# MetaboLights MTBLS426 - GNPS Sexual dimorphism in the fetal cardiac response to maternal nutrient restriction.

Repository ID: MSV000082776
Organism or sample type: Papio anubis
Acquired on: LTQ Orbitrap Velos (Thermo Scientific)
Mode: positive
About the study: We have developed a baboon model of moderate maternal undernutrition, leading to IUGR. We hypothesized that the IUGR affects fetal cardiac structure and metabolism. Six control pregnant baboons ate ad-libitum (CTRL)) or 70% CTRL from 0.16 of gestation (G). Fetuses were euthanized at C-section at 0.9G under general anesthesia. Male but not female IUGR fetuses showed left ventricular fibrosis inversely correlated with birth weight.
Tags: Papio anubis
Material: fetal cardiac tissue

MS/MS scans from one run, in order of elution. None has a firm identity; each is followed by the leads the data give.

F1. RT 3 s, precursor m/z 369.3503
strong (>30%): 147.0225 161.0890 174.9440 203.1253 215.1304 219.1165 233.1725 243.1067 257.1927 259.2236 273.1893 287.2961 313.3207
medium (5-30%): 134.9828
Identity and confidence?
Ion formula C27H45+; adduct and structure open. A better scan would help confirm this. Some main peaks are unassigned, so the spectrum may be mixed.

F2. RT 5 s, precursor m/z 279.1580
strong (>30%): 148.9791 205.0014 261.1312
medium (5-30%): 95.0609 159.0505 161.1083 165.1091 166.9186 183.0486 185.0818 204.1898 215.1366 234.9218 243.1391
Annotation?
Best ion formula, uncertain: C16H23O4+. A better scan would help confirm this. Some main peaks are unassigned, so the spectrum may be mixed.

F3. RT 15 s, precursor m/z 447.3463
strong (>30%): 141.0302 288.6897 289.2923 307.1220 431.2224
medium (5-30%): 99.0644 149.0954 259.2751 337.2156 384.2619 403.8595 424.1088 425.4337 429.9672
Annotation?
Best ion formula, uncertain: C28H47O4+. Some main peaks are unassigned, so the spectrum may be mixed.
